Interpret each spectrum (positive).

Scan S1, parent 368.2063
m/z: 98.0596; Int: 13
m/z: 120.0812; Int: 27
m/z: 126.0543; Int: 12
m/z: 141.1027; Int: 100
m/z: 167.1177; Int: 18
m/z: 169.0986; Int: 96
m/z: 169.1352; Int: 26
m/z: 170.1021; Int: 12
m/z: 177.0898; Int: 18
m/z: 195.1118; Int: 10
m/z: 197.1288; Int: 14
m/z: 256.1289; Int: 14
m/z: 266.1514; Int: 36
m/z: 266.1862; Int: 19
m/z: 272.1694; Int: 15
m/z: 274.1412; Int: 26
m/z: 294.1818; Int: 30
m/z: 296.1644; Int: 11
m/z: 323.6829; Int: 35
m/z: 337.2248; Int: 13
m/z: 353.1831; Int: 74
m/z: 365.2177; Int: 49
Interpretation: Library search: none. No formula scored well. By mass alone: 167.1177 C9H15N2O+, 141.1027 C7H13N2O+, 120.0812 C8H10N+. Possible markers: 120.0812 (phenylalanine immonium). RT = 2.6 min

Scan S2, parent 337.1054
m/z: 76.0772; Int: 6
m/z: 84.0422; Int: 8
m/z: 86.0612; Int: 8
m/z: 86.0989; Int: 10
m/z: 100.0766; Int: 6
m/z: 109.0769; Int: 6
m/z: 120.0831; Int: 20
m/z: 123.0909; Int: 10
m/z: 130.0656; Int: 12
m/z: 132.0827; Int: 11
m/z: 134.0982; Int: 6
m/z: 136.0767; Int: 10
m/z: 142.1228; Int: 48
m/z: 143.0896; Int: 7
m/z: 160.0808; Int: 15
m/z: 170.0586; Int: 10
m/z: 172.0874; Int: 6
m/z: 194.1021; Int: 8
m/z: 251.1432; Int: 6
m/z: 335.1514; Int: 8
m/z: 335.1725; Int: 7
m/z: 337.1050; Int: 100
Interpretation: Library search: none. No formula scored well. By mass alone: 172.0874 C10H10N3+, 142.1228 C8H16NO+, 130.0656 C9H8N+. Possible markers: 130.0656 (indole methylene). RT = 2.8 min

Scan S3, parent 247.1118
m/z: 84.0816; Int: 2
m/z: 94.0668; Int: 2
m/z: 104.0531; Int: 57 = C4H10NS+
m/z: 105.0524; Int: 4
m/z: 116.0711; Int: 100 = C5H10NO2+
m/z: 117.0749; Int: 7
m/z: 120.0811; Int: 3
m/z: 122.1041; Int: 3
m/z: 125.0713; Int: 5 = C6H9N2O+
m/z: 128.9432; Int: 2
m/z: 136.0776; Int: 3
m/z: 140.0434; Int: 2
m/z: 155.0655; Int: 3
m/z: 199.1041; Int: 7
m/z: 200.1072; Int: 5
m/z: 205.0534; Int: 2
m/z: 209.1069; Int: 2
m/z: 214.1507; Int: 2
m/z: 217.1208; Int: 2
m/z: 242.2002; Int: 2
m/z: 243.2027; Int: 3
m/z: 247.1122; Int: 28 = precursor
Interpretation: Likely Methionylproline, CSCCC(N)C(=O)N1CCCC1C(=O)O or a close isomer (C10H18N2O3S, [M+H]+). Likely class: Carboxylic acids and derivatives. This scan alone may not settle the call. (p = 0.70). RT = 2.5 min.
Chance of each structure for C10H18N2O3S [M+H]+: Methionylproline, CSCCC(N)C(=O)N1CCCC1C(=O)O: 70%; other: 30%

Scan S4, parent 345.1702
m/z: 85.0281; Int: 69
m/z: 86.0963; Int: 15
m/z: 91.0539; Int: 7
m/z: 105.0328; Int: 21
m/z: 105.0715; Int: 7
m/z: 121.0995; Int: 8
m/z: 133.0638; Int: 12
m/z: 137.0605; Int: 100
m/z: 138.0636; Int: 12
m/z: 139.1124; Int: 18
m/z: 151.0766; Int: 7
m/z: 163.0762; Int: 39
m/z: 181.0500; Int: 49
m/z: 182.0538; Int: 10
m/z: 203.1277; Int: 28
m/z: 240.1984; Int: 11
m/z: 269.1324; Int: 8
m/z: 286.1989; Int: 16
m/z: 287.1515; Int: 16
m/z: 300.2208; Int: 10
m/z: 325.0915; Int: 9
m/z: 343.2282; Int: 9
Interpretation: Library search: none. No formula scored well. By mass alone: 91.0539 C7H7+, 86.0963 C5H12N+, 85.0281 C4H5O2+. RT = 2.9 min

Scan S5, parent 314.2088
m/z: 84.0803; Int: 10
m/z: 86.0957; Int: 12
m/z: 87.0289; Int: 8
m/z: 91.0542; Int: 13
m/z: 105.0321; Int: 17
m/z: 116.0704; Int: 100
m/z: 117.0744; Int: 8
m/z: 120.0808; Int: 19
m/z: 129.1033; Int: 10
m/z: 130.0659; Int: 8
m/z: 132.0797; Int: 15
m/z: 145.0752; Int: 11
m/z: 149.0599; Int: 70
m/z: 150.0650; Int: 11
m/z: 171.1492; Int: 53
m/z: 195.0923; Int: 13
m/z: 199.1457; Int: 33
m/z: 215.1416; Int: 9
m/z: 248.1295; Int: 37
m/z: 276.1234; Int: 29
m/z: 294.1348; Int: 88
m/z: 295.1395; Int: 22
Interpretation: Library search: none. No formula scored well. By mass alone: 171.1492 C9H19N2O+, 120.0808 C8H10N+, 116.0704 C5H10NO2+, 91.0542 C7H7+. Possible markers: 120.0808 (phenylalanine immonium). RT = 2.6 min

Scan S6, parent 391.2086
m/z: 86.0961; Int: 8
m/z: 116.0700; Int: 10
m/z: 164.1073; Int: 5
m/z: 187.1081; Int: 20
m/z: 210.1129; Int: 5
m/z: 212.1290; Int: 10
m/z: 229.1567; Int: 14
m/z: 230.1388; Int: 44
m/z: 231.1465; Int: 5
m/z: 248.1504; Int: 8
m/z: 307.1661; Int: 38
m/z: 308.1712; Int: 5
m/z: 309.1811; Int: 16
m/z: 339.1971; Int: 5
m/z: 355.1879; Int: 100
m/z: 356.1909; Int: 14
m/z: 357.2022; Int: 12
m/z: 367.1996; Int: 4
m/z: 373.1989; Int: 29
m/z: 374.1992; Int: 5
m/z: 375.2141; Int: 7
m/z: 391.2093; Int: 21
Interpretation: Likely formula C17H30N2O8 ([M+H]+, ion C17H31N2O8+). RT = 2.6 min

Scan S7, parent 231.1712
m/z: 84.0803; Int: 2
m/z: 86.0963; Int: 100 = C5H12N+
m/z: 87.0994; Int: 11
m/z: 116.0698; Int: 18 = C5H10NO2+
m/z: 117.0749; Int: 13
m/z: 118.0868; Int: 4 = C5H12NO2+
m/z: 129.1032; Int: 4
m/z: 132.1021; Int: 8 = C6H14NO2+ (loss of C5H9NO)
m/z: 185.1676; Int: 4
m/z: 231.1704; Int: 16 = precursor
Interpretation: Likely formula C11H22N2O3 ([M+H]+, ion C11H23N2O3+). Likely class: Carboxylic acids and derivatives. This scan alone may not settle the call. (p = 0.92). RT = 2.5 min.
Chance of each structure for C11H22N2O3 [M+H]+: Valylleucine, CC(C)CC(NC(=O)C(N)C(C)C)C(=O)O: 7%; ValylIsoleucine, CCC(C)C(NC(=O)C(N)C(C)C)C(=O)O: 6%; Leucylvaline, CC(C)CC(N)C(=O)NC(C(=O)O)C(C)C: 5%; CCCCNCC(=O)NC(C(=O)O)C(C)C: 3%; 2-(5-aminopentanoylamino)-4-methylpentanoic acid, CC(C)CC(NC(=O)CCCCN)C(=O)O: 3%; other: 76%

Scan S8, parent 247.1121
m/z: 84.0452; Int: 4
m/z: 104.0529; Int: 67 = C4H10NS+
m/z: 105.0343; Int: 4
m/z: 116.0698; Int: 100 = C5H10NO2+
m/z: 120.0410; Int: 5
m/z: 121.0419; Int: 5
m/z: 125.0656; Int: 4
m/z: 133.0724; Int: 5
m/z: 136.0598; Int: 5
m/z: 140.9947; Int: 4
m/z: 156.0699; Int: 4
m/z: 161.9990; Int: 4
m/z: 172.1149; Int: 4
m/z: 177.0095; Int: 4
m/z: 179.0071; Int: 4
m/z: 183.0847; Int: 5
m/z: 199.1094; Int: 9
m/z: 207.0226; Int: 5
m/z: 208.1228; Int: 5
m/z: 220.0538; Int: 4
m/z: 227.1074; Int: 5
m/z: 247.1115; Int: 24 = precursor
Interpretation: Tentatively Methionylproline, CSCCC(N)C(=O)N1CCCC1C(=O)O or a related isomer (C10H18N2O3S, [M+H]+). Likely class: Carboxylic acids and derivatives. This scan alone may not settle the call. (p = 0.70). RT = 2.4 min.
Chance of each structure for C10H18N2O3S [M+H]+: Methionylproline, CSCCC(N)C(=O)N1CCCC1C(=O)O: 70%; other: 30%

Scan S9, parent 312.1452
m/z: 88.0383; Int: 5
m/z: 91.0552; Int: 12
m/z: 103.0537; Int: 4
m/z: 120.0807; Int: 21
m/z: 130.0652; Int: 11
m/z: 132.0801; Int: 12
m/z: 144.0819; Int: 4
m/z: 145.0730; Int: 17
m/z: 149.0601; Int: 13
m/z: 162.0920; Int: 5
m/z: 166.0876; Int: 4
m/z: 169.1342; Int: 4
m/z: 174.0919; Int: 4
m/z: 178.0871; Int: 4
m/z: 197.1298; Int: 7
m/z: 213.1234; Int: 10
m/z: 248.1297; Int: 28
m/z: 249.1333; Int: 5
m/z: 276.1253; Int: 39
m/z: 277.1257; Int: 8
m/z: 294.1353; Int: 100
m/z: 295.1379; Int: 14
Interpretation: The ion is C15H22NO6+. This scan alone may not settle the call. RT = 2.6 min

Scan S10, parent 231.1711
m/z: 86.0961; Int: 100 = C5H12N+
m/z: 87.0989; Int: 6
m/z: 105.0318; Int: 3
m/z: 118.0843; Int: 3
m/z: 231.1715; Int: 12 = precursor
Interpretation: Likely ValylIsoleucine, CCC(C)C(NC(=O)C(N)C(C)C)C(=O)O or a close isomer (C11H22N2O3, [M+H]+). Likely class: Carboxylic acids and derivatives. This scan alone may not settle the call. (p = 0.72). RT = 2.4 min

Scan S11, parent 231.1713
m/z: 86.0731; Int: 2
m/z: 86.0961; Int: 100 = C5H12N+
m/z: 87.0994; Int: 11
m/z: 101.0231; Int: 2
m/z: 118.0869; Int: 4
m/z: 125.9863; Int: 2
m/z: 185.1671; Int: 4
m/z: 231.1715; Int: 14 = precursor
Interpretation: Likely ValylIsoleucine, CCC(C)C(NC(=O)C(N)C(C)C)C(=O)O or a close isomer (C11H22N2O3, [M+H]+). Likely class: Carboxylic acids and derivatives. This scan alone may not settle the call. (p = 0.71). RT = 2.4 min

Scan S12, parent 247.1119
m/z: 84.0493; Int: 7
m/z: 84.9602; Int: 6
m/z: 88.0228; Int: 6
m/z: 104.0525; Int: 42 = C4H10NS+
m/z: 114.1035; Int: 6
m/z: 115.0779; Int: 8
m/z: 116.0712; Int: 100 = C5H10NO2+
m/z: 116.9621; Int: 7
m/z: 117.0736; Int: 8
m/z: 125.0700; Int: 6
m/z: 128.0693; Int: 7
m/z: 136.0685; Int: 6
m/z: 147.0659; Int: 8
m/z: 159.9730; Int: 6
m/z: 182.0473; Int: 9
m/z: 185.1035; Int: 7
m/z: 186.9874; Int: 6
m/z: 199.1091; Int: 31
m/z: 208.0066; Int: 7
m/z: 220.9936; Int: 8
m/z: 231.1555; Int: 7
m/z: 247.1134; Int: 31 = precursor
Interpretation: Tentative composition C10H19N2O3S+. (p = 0.57). RT = 2.4 min.
Chance of each structure for C10H18N2O3S [M+H]+: Methionylproline, CSCCC(N)C(=O)N1CCCC1C(=O)O: 38%; other: 62%

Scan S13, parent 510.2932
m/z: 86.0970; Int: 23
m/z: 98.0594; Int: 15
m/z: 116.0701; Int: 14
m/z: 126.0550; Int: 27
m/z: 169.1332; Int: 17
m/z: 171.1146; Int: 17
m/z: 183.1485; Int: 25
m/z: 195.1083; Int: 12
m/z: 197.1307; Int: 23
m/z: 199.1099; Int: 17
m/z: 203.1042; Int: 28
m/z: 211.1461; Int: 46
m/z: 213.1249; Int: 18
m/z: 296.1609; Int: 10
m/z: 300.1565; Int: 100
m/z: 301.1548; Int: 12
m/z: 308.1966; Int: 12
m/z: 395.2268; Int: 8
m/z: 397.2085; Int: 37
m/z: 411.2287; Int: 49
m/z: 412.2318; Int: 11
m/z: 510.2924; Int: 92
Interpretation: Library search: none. No formula scored well. By mass alone: 126.0550 C6H8NO2+, 86.0970 C5H12N+. Possible markers: 86.0970 (leucine or isoleucine immonium). RT = 2.6 min

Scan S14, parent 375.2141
m/z: 86.0959; Int: 28 = C5H12N+
m/z: 116.0704; Int: 24 = C5H10NO2+
m/z: 128.1084; Int: 9
m/z: 140.1083; Int: 18
m/z: 156.1022; Int: 20 = C8H14NO2+
m/z: 178.1230; Int: 24 = C11H16NO+
m/z: 180.1378; Int: 11 = C11H18NO+
m/z: 196.1315; Int: 14
m/z: 214.1444; Int: 97 = C11H20NO3+
m/z: 229.1558; Int: 82 = C11H21N2O3+
m/z: 230.1404; Int: 8
m/z: 232.1548; Int: 10 = C11H22NO4+
m/z: 321.1809; Int: 96 = C17H25N2O4+ (loss of 3 H2O)
m/z: 322.1859; Int: 18
m/z: 323.1968; Int: 28
m/z: 324.2042; Int: 11
m/z: 339.1930; Int: 100
m/z: 340.1988; Int: 17
m/z: 357.2046; Int: 48
m/z: 358.2039; Int: 13
m/z: 359.2124; Int: 9
m/z: 375.2145; Int: 14
Interpretation: The ion is C17H31N2O7+. May be an in-source fragment. (p = 0.96). RT = 2.6 min

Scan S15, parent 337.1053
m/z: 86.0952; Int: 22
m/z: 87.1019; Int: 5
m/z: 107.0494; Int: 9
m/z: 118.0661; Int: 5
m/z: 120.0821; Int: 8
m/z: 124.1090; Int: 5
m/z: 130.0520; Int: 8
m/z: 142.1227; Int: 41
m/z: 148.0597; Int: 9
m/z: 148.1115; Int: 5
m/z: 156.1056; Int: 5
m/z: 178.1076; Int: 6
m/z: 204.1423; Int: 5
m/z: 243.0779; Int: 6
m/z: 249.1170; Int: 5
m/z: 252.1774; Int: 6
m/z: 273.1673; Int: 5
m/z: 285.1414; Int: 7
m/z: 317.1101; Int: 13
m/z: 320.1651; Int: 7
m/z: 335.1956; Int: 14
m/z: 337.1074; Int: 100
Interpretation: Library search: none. No formula scored well. By mass alone: 142.1227 C8H16NO+, 107.0494 C7H7O+. RT = 2.8 min

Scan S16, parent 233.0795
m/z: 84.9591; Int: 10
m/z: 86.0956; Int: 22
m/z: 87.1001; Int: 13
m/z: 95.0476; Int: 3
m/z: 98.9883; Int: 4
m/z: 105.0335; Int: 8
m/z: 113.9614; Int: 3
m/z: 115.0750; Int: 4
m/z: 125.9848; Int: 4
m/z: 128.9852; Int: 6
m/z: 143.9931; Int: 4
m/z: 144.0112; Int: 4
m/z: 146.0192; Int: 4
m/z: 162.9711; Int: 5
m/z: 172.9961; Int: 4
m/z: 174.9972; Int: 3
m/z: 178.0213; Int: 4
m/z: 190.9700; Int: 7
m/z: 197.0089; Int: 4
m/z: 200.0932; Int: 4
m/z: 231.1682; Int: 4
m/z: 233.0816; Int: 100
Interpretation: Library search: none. No formula scored well. By mass alone: 115.0750 C6H11O2+. RT = 2.4 min

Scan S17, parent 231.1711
m/z: 84.0629; Int: 4
m/z: 86.0959; Int: 95 = C5H12N+
m/z: 87.1005; Int: 21
m/z: 88.0410; Int: 4
m/z: 89.0429; Int: 4
m/z: 109.0763; Int: 4 = C6H9N2+
m/z: 116.0720; Int: 18
m/z: 117.0721; Int: 30
m/z: 122.0826; Int: 4
m/z: 132.1018; Int: 86 = C6H14NO2+ (loss of C5H9NO)
m/z: 141.0694; Int: 4
m/z: 144.1027; Int: 5 = C7H14NO2+ (loss of C4H9NO)
m/z: 147.0448; Int: 4
m/z: 149.9340; Int: 4
m/z: 157.1783; Int: 4
m/z: 165.0560; Int: 6
m/z: 166.0588; Int: 4
m/z: 179.0264; Int: 7
m/z: 185.1654; Int: 49 = C10H21N2O+ (loss of CH2O2)
m/z: 186.1684; Int: 6
m/z: 212.1317; Int: 6
m/z: 231.1702; Int: 100 = precursor
Interpretation: Likely formula C11H22N2O3 ([M+H]+, ion C11H23N2O3+). This scan alone may not settle the call. (p = 0.93). RT = 2.5 min.
Chance of each structure for C11H22N2O3 [M+H]+: CCCCNCC(=O)NC(C(=O)O)C(C)C: 30%; Leucylvaline, CC(C)CC(N)C(=O)NC(C(=O)O)C(C)C: 11%; H-Ile-Val-OH, CCC(C)C(N)C(=O)NC(C(=O)O)C(C)C: 6%; Valylleucine, CC(C)CC(NC(=O)C(N)C(C)C)C(=O)O: 4%; other: 49%

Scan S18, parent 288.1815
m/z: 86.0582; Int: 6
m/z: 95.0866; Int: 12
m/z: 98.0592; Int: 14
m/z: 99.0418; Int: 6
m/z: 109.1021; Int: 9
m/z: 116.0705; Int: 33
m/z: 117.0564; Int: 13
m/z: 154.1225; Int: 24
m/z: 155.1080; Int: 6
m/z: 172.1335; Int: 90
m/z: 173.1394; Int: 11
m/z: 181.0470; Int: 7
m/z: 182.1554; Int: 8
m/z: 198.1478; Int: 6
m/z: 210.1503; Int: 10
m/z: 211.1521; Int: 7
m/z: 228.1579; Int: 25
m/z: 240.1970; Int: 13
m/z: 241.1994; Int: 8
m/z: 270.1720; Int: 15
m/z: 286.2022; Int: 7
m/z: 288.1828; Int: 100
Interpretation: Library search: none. Ranked ion formulas (unconfirmed): C14H26NO5+, score 0.39. By mass alone: 172.1335 C9H18NO2+, 154.1225 C9H16NO+, 116.0705 C5H10NO2+. RT = 2.9 min

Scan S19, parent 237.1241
m/z: 84.0431; Int: 4
m/z: 84.0804; Int: 20 = C5H10N+
m/z: 105.0308; Int: 9
m/z: 120.0803; Int: 80 = C8H10N+
m/z: 121.0813; Int: 18
m/z: 123.0445; Int: 5 = C7H7O2+
m/z: 125.0723; Int: 5
m/z: 127.0376; Int: 6
m/z: 130.0883; Int: 5
m/z: 142.1024; Int: 6
m/z: 145.8261; Int: 4
m/z: 149.0583; Int: 10
m/z: 162.0867; Int: 4
m/z: 163.0736; Int: 9
m/z: 166.0870; Int: 100 = C9H12NO2+ (loss of C3H5NO)
m/z: 167.0888; Int: 11
m/z: 185.1049; Int: 6
m/z: 191.1187; Int: 9 = C11H15N2O+ (loss of CH2O2)
m/z: 201.1163; Int: 4
m/z: 229.1238; Int: 5
m/z: 235.1256; Int: 6
m/z: 237.1251; Int: 23 = precursor
Interpretation: Tentatively Ala-phe, CC(N)C(=O)NC(Cc1ccccc1)C(=O)O or a related isomer (C12H16N2O3, [M+H]+). Likely class: Carboxylic acids and derivatives. (p = 0.58). RT = 2.5 min.
Chance of each structure for C12H16N2O3 [M+H]+: Ala-phe, CC(N)C(=O)NC(Cc1ccccc1)C(=O)O: 42%; beta-Ala-Phe, NCCC(=O)NC(Cc1ccccc1)C(=O)O: 27%; 2-(ethylcarbamoylamino)-3-phenylpropanoic acid, CCNC(=O)NC(Cc1ccccc1)C(=O)O: 4%; other: 27%

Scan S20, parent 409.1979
m/z: 86.0965; Int: 8 = C5H12N+
m/z: 91.0537; Int: 11 = C7H7+
m/z: 116.0699; Int: 12 = C5H10NO2+
m/z: 120.0794; Int: 12
m/z: 130.0658; Int: 11 = C9H8N+
m/z: 136.0624; Int: 11 = C7H8N2O+•
m/z: 144.0833; Int: 9
m/z: 145.0696; Int: 7
m/z: 184.0751; Int: 6 = C12H10NO+
m/z: 212.1065; Int: 19 = C14H14NO+
m/z: 213.1201; Int: 7
m/z: 248.1287; Int: 46 = C14H18NO3+
m/z: 263.1413; Int: 25
m/z: 278.1613; Int: 20
m/z: 355.1660; Int: 57 = C20H23N2O4+ (loss of 3 H2O)
m/z: 356.1670; Int: 14
m/z: 371.2205; Int: 7
m/z: 373.1762; Int: 100 = C20H25N2O5+ (loss of 2 H2O)
m/z: 374.1748; Int: 8
m/z: 391.1876; Int: 26 = C20H27N2O6+ (loss of H2O)
m/z: 407.2391; Int: 16
m/z: 409.1999; Int: 13 = precursor
Interpretation: Likely formula C20H28N2O7 ([M+H]+, ion C20H29N2O7+). Likely class: Carboxylic acids and derivatives. (p = 0.85). RT = 2.8 min

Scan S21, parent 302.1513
m/z: 86.0958; Int: 13 = C5H12N+
m/z: 114.0542; Int: 12 = C5H8NO2+
m/z: 115.0554; Int: 10
m/z: 116.0703; Int: 20 = C5H10NO2+
m/z: 117.0577; Int: 15 = C8H7N+•
m/z: 125.0688; Int: 8
m/z: 130.0654; Int: 30 = C9H8N+
m/z: 132.0807; Int: 57 = C9H10N+
m/z: 133.0836; Int: 7
m/z: 142.0655; Int: 20 = C10H8N+
m/z: 142.1241; Int: 9
m/z: 144.0821; Int: 12
m/z: 159.0921; Int: 100 = C10H11N2+
m/z: 160.0937; Int: 12
m/z: 170.0618; Int: 6
m/z: 171.0817; Int: 5
m/z: 172.0700; Int: 6
m/z: 188.0758; Int: 5
m/z: 257.1267; Int: 7
m/z: 285.1257; Int: 53
m/z: 286.1270; Int: 13
m/z: 302.1544; Int: 9
Interpretation: Likely trp-pro, NC(Cc1c[nH]c2ccccc12)C(=O)N1CCCC1C(=O)O or a close isomer (C16H19N3O3, [M+H]+). This scan alone may not settle the call. (p = 0.78). RT = 2.8 min.
Chance of each structure for C16H19N3O3 [M+H]+: trp-pro, NC(Cc1c[nH]c2ccccc12)C(=O)N1CCCC1C(=O)O: 78%; other: 22%

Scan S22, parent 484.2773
m/z: 98.0605; Int: 8 = C5H8NO+
m/z: 110.0702; Int: 5
m/z: 126.0545; Int: 11 = C6H8NO2+
m/z: 141.1030; Int: 75 = C7H13N2O+
m/z: 142.1052; Int: 7
m/z: 169.0971; Int: 100 = C8H13N2O2+
m/z: 169.1338; Int: 23 = C9H17N2O+
m/z: 170.0995; Int: 7
m/z: 197.1293; Int: 21 = C10H17N2O2+
m/z: 199.1110; Int: 7 = C14H15O+
m/z: 266.1504; Int: 24 = C13H20N3O3+
m/z: 267.1539; Int: 5
m/z: 314.1710; Int: 7 = C14H24N3O5+
m/z: 316.1899; Int: 27 = C17H24N4O2+•
m/z: 337.2244; Int: 14 = C17H29N4O3+
m/z: 365.2207; Int: 24
m/z: 367.2034; Int: 7
m/z: 411.2292; Int: 9
m/z: 413.2397; Int: 49 = C19H33N4O6+ (loss of C3H5NO)
m/z: 414.2410; Int: 10
m/z: 482.2626; Int: 4
m/z: 484.2762; Int: 51 = precursor
Interpretation: Likely formula C22H37N5O7 ([M+H]+, ion C22H38N5O7+). (p = 0.76). RT = 2.6 min.
Chance of each structure for C22H37N5O7 [M+H]+: CCC(C)C(NC(=O)C1CCCN1C(=O)C(C)NC(=O)C1CCCN1)C(=O)NC(CO)C(=O)O (in silico): 11%; CC(NC(=O)C1CCCN1C(=O)C(NC(=O)C1CCCN1)C(C)C)C(=O)NC(C(=O)O)C(C)O: 4%; CC(C)CC(NC(=O)C1CCCN1C(=O)C(C)N)C(=O)N1CCCC1C(=O)NC(CO)C(=O)O (in silico): 3%; other: 82%

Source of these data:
Species: Homo sapiens
Acquired on: maXis
Run details: recent antibiotic use: <6 months; clinical group: rotavirus vaccine responder; extract: ethanol extraction; material: stool
Study: CMI - UVA Fecal Metabolomics 10.11.2018
Keywords: CMI, GNPS, Fecal, Metabolomics
